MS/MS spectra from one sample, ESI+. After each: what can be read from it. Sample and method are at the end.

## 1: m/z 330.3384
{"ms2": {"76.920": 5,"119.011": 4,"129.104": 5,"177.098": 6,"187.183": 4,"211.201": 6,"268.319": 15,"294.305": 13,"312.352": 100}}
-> Best ion formula, uncertain: C20H44NO2+. Much of the strong signal is not assigned to this ion. Elutes at 24.0 min.

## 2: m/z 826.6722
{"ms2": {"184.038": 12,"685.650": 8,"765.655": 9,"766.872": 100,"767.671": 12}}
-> Best ion formula, uncertain: C48H93NO7P+. A better scan would help confirm this. Much of the strong signal is not assigned to this ion. Elutes at 24.0 min.

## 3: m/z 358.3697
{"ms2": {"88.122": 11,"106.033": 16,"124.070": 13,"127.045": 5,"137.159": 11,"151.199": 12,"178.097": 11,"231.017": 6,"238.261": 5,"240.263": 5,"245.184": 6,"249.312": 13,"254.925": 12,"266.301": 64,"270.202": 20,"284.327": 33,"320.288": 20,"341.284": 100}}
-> Best ion formula, uncertain: C22H48NO2+. Elutes at 24.0 min.

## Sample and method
Organism: Homo sapiens
Mass spectrometer: LTQ Orbitrap Velos
Run details: material: cells; strain: HEK293T; time: 48 h
Study: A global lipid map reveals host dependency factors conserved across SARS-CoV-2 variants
